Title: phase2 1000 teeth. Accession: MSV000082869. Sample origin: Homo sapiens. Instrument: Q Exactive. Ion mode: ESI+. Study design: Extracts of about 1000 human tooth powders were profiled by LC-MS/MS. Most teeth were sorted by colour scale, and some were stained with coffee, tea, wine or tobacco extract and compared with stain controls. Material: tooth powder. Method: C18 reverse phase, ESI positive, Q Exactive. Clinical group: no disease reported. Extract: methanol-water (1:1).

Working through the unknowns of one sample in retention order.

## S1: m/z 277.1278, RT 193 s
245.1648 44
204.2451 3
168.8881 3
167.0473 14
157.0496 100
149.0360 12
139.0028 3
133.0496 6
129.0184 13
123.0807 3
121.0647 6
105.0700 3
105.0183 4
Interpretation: Likely Triethyl citrate, CCOC(=O)CC(O)(CC(=O)OCC)C(=O)OCC (C12H20O7, [M+H]+). Estimated probability 0.81.
Candidates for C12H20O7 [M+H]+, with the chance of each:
Triethyl citrate, CCOC(=O)CC(O)(CC(=O)OCC)C(=O)OCC: 81%
diethyl 3-hydroxy-3-(2-methoxyacetyl)pentanedioate, CCOC(=O)CC(O)(CC(=O)OCC)C(=O)COC: 4%
something else: 15%
Peaks:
m/z 105.0183 C3H5O4+ (loss of C9H16O3)
m/z 121.0647 C8H9O+ (loss of C4H12O6)
m/z 129.0184 C5H5O4+ (loss of C7H16O3)
m/z 133.0496 C5H9O4+ (loss of C7H12O3)
m/z 157.0496 C7H9O4+ (loss of C5H12O3)

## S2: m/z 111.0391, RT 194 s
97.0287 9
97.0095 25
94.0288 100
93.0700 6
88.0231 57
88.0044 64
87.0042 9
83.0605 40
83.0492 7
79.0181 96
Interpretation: No annotation.

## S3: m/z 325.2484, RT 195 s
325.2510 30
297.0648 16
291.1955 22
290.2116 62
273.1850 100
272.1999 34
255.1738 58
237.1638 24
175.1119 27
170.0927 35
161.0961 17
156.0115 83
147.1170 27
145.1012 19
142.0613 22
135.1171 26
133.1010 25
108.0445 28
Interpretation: Neutral losses: H2O + NH3 to 290.2116. By mass alone: 147.1170 C11H15+, 145.1012 C11H13+, 135.1171 C10H15+, 133.1010 C10H13+, 108.0445 C6H6NO+.

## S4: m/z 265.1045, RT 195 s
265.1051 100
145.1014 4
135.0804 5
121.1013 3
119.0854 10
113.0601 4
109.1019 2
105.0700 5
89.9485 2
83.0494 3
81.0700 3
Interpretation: Ion C12H18NaO5+, likely [M+Na]+ of C12H18O5; structure open. This scan alone may not settle the call. Estimated probability 0.92.
Peaks:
m/z 81.0700 C6H9+ (loss of C6H9NaO5)
m/z 83.0494 C5H7O+ (loss of C7H11NaO4)
m/z 105.0700 C8H9+ (loss of C4H9NaO5)
m/z 109.1019 C8H13+ (loss of C4H5NaO5)
m/z 113.0601 C6H9O2+ (loss of C6H9NaO3)
m/z 119.0854 C9H11+ (loss of C3H7NaO5)
m/z 121.1013 C9H13+ (loss of C3H5NaO5)
m/z 135.0804 C9H11O+ (loss of C3H7NaO4)
m/z 145.1014 C11H13+ (loss of CH5NaO5)
m/z 265.1051 precursor

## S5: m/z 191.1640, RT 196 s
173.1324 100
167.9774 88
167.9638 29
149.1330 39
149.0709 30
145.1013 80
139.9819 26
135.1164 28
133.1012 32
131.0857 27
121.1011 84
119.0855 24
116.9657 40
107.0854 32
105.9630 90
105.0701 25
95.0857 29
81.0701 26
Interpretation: No confident match or formula.

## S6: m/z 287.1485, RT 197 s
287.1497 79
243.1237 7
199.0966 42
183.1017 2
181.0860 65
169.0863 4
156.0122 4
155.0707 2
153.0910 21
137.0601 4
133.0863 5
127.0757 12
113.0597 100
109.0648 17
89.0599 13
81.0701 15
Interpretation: Ion formula probably C14H23O6+. This spectrum alone may not be enough to confirm it. Estimated probability 0.54.
Candidates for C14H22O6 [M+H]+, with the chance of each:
C=C(C)C(=O)OCCOCCOCCOC(=O)C(=C)C: 31%
something else: 69%
Peaks:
m/z 81.0701 C6H9+
m/z 89.0599 C4H9O2+ (loss of C10H14O4)
m/z 109.0648 C7H9O+ (loss of C7H14O5)
m/z 113.0597 C6H9O2+ (loss of C8H14O4)
m/z 127.0757 C7H11O2+ (loss of C7H12O4)
m/z 133.0863 C6H13O3+ (loss of C8H10O3)
m/z 137.0601 C8H9O2+ (loss of C6H14O4)
m/z 153.0910 C9H13O2+ (loss of C5H10O4)
m/z 169.0863 C9H13O3+ (loss of C5H10O3)
m/z 181.0860 C10H13O3+ (loss of C4H10O3)
m/z 199.0966 C10H15O4+ (loss of C4H8O2)
m/z 243.1237 C12H19O5+ (loss of C2H4O)
m/z 287.1497 precursor

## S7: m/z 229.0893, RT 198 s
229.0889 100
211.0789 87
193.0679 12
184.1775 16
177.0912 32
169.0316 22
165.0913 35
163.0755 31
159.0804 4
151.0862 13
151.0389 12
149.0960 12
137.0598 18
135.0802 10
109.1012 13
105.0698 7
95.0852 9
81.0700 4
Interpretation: Ion formula probably C11H17O3S+. Estimated probability 0.80.
Peaks:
m/z 81.0700 C6H9+ (loss of C5H8O3S)
m/z 95.0852 C7H11+ (loss of C4H6O3S)
m/z 105.0698 C8H9+ (loss of C3H8O3S)
m/z 109.1012 C8H13+ (loss of C3H4O3S)
m/z 135.0802 C9H11O+ (loss of C2H6O2S)
m/z 137.0598 C8H9O2+ (loss of C3H8OS)
m/z 149.0960 C10H13O+ (loss of CH4O2S)
m/z 151.0389 C8H7O3+ (loss of C3H10S)
m/z 159.0804 C11H11O+ (loss of H6O2S)
m/z 163.0755 C10H11O2+ (loss of CH6OS)
m/z 165.0913 C10H13O2+ (loss of CH4OS)
m/z 169.0316 C8H9O2S+ (loss of C3H8O)
m/z 177.0912 C11H13O2+ (loss of H4OS)
m/z 193.0679 C11H13OS+ (loss of 2 H2O)
m/z 211.0789 C11H15O2S+ (loss of H2O)
m/z 229.0889 precursor

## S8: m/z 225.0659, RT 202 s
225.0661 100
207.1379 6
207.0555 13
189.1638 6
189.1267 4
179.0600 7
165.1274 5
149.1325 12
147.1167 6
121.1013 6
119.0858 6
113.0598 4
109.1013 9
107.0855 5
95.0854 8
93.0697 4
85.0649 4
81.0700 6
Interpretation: Ion formula C13H9N2O2+; adduct and structure open. This scan alone may not settle the call.

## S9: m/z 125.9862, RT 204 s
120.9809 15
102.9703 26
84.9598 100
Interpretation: Likely calcium adduct ion: CaC3H4NO2+. Estimated probability 0.65.

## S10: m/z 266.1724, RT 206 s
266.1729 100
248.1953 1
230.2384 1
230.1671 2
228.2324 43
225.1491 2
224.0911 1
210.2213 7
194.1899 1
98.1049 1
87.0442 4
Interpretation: Ion formula C13H25NNaO3+; adduct and structure open. This ion alone may not settle the call.

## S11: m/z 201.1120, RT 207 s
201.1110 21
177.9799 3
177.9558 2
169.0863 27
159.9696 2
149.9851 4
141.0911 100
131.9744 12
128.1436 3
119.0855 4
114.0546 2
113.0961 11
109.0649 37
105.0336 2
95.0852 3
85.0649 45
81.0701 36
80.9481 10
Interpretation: Ion C10H17O4+, likely [M+H]+ of C10H16O4; structure open. Estimated probability 0.75.
Candidates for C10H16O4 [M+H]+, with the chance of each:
dimethyl cyclohexanedicarboxylate, COC(=O)C1CCC(C(=O)OC)CC1: 6%
dimethyl (E)-2,5-dimethylhex-2-enedioate, COC(=O)C(C)=CCC(C)C(=O)OC: 5%
something else: 89%
Peaks:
m/z 81.0701 C6H9+ (loss of C4H8O4)
m/z 85.0649 C5H9O+ (loss of C5H8O3)
m/z 109.0649 C7H9O+ (loss of C3H8O3)
m/z 113.0961 C7H13O+ (loss of C3H4O3)
m/z 141.0911 C8H13O2+ (loss of C2H4O2)
m/z 169.0863 C9H13O3+ (loss of CH4O)
m/z 201.1110 precursor

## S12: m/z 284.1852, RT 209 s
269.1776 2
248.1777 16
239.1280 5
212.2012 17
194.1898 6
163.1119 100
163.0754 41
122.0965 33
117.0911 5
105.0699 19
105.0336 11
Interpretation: Ion formula probably C15H26NO4+. Estimated probability 0.73.
Peaks:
m/z 105.0336 C7H5O+ (loss of C8H21NO3)
m/z 105.0699 C8H9+ (loss of C7H17NO4)
m/z 117.0911 C6H13O2+ (loss of C9H13NO2)
m/z 163.1119 C11H15O+ (loss of C4H11NO3)
m/z 194.1898 C13H24N+ (loss of C2H2O4)
m/z 212.2012 C13H26NO+ (loss of C2O3)
m/z 239.1280 C13H19O4+ (loss of C2H7N)

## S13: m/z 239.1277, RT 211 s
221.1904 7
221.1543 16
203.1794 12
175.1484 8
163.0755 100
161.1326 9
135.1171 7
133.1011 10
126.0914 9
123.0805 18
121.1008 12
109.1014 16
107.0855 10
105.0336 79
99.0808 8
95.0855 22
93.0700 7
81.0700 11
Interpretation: Ion C13H19O4+, likely [M+H]+ of C13H18O4; structure open. Estimated probability 0.88.
Peaks:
m/z 81.0700 C6H9+ (loss of C7H10O4)
m/z 93.0700 C7H9+ (loss of C6H10O4)
m/z 95.0855 C7H11+ (loss of C6H8O4)
m/z 99.0808 C6H11O+ (loss of C7H8O3)
m/z 105.0336 C7H5O+ (loss of C6H14O3)
m/z 107.0855 C8H11+ (loss of C5H8O4)
m/z 109.1014 C8H13+ (loss of C5H6O4)
m/z 121.1008 C9H13+ (loss of C4H6O4)
m/z 123.0805 C8H11O+ (loss of C5H8O3)
m/z 133.1011 C10H13+ (loss of C3H6O4)
m/z 135.1171 C10H15+ (loss of C3H4O4)
m/z 161.1326 C12H17+ (loss of CH2O4)
m/z 163.0755 C10H11O2+ (loss of C3H8O2)

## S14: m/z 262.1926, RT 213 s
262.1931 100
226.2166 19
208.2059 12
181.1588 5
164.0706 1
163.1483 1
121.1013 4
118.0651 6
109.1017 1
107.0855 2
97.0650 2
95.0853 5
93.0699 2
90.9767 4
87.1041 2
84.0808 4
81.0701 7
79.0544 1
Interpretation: Neutral losses: HCl to 226.2166. By mass alone: 121.1013 C9H13+, 118.0651 C8H8N+, 109.1017 C8H13+, 107.0855 C8H11+, 97.0650 C6H9O+, 95.0853 C7H11+, 93.0699 C7H9+, 84.0808 C5H10N+, 81.0701 C6H9+. Possible markers: 84.0808 (lysine or pipecolate immonium).

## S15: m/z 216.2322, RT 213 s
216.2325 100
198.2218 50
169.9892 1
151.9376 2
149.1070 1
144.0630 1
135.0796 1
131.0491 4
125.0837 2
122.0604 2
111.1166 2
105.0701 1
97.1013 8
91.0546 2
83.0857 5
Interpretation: A weak lead: SPB 13:0;O, C13H29NO, [M+H]+. Estimated probability 0.58.
Peaks:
m/z 83.0857 C6H11+ (loss of C7H19NO)
m/z 97.1013 C7H13+ (loss of C6H17NO)
m/z 198.2218 C13H28N+ (loss of H2O)
m/z 216.2325 precursor

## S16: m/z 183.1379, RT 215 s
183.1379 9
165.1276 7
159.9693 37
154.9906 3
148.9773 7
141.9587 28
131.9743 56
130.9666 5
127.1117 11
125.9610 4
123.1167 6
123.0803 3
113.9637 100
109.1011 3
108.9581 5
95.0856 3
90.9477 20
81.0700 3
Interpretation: Ion C11H19O2+, likely [M+H]+ of C11H18O2; structure open. Some main peaks are unassigned, so the spectrum may be mixed.

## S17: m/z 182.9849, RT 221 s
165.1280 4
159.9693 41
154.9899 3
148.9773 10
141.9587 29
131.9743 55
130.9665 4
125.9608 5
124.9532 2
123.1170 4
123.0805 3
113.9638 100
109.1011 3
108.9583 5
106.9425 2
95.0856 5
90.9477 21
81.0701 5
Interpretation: Reads as inorganic or metal-containing ion. Estimated probability 0.80.

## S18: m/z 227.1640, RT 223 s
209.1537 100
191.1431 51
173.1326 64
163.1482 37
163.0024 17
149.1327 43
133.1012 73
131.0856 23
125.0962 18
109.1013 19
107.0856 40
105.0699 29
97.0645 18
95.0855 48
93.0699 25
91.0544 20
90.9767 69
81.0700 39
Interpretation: Ion C13H23O3+, likely [M+H]+ of C13H22O3; structure open. Estimated probability 0.88.
Candidates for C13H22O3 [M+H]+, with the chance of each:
tridecane-2,7,12-trione, CC(=O)CCCCC(=O)CCCCC(C)=O: 21%
something else: 79%
Peaks:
m/z 81.0700 C6H9+ (loss of C7H14O3)
m/z 91.0544 C7H7+ (loss of C6H16O3)
m/z 93.0699 C7H9+ (loss of C6H14O3)
m/z 95.0855 C7H11+ (loss of C6H12O3)
m/z 97.0645 C6H9O+ (loss of C7H14O2)
m/z 105.0699 C8H9+ (loss of C5H14O3)
m/z 107.0856 C8H11+ (loss of C5H12O3)
m/z 109.1013 C8H13+ (loss of C5H10O3)
m/z 125.0962 C8H13O+ (loss of C5H10O2)
m/z 131.0856 C10H11+ (loss of C3H12O3)
m/z 133.1012 C10H13+ (loss of C3H10O3)
m/z 149.1327 C11H17+ (loss of C2H6O3)
m/z 163.1482 C12H19+ (loss of CH2O2 + H2O)
m/z 173.1326 C13H17+ (loss of 3 H2O)
m/z 191.1431 C13H19O+ (loss of 2 H2O)
m/z 209.1537 C13H21O2+ (loss of H2O)

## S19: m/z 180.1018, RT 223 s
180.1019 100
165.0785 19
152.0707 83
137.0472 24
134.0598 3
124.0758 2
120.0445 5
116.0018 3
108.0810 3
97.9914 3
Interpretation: Tentatively ethyl 4-(methylamino)benzoate, CCOC(=O)c1ccc(NC)cc1 (C10H13NO2, [M+H]+). Likely class: Benzene and substituted derivatives. Estimated probability 0.54.
Candidates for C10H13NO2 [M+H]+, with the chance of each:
ethyl 4-(methylamino)benzoate, CCOC(=O)c1ccc(NC)cc1: 54%
something else: 46%
Peaks:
m/z 120.0445 C7H6NO+ (loss of C3H8O)
m/z 137.0472 C7H7NO2+•
m/z 152.0707 C8H10NO2+ (loss of C2H4)
m/z 165.0785 C9H11NO2+•
m/z 180.1019 precursor

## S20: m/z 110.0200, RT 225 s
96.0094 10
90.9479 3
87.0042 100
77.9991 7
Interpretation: Likely magnesium adduct ion: MgC2H4N3O+. Estimated probability 0.92.

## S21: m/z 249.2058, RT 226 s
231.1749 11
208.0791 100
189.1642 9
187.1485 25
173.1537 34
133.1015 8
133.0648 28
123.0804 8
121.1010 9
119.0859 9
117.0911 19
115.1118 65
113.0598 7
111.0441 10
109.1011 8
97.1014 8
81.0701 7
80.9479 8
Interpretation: Ion C13H29O4+, likely [M+H]+ of C13H28O4; structure open.

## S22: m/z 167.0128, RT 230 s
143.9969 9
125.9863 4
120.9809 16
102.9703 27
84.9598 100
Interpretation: Reads as inorganic or metal-containing ion. Estimated probability 0.80.

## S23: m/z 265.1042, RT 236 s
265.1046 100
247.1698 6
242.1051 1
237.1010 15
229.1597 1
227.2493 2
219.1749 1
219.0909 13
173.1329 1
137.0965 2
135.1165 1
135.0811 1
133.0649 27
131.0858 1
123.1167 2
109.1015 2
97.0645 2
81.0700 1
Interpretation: Ion formula C12H18NaO5+; adduct and structure open. This ion alone may not settle the call.

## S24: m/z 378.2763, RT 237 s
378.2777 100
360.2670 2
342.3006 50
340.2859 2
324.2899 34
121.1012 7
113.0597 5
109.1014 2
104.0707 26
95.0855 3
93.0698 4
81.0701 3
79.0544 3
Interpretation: Neutral losses: HCl to 342.3006. By mass alone: 121.1012 C9H13+, 104.0707 C4H10NO2+, 95.0855 C7H11+, 93.0698 C7H9+, 81.0701 C6H9+, 79.0544 C6H7+.

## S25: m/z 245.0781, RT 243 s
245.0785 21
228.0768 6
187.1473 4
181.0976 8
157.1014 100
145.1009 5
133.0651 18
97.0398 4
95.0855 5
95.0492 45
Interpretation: [M+Na]+ of C12H14O4; a weak lead is Diethyl phthalate, CCOC(=O)c1ccccc1C(=O)OCC or something close to it. This ion alone may not settle the call. Estimated probability 0.57.
Peaks:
m/z 95.0492 C6H7O+ (loss of C6H7NaO3)
m/z 95.0855 C7H11+ (loss of C5H3NaO4)
m/z 133.0651 C9H9O+ (loss of C3H5NaO3)
m/z 245.0785 precursor
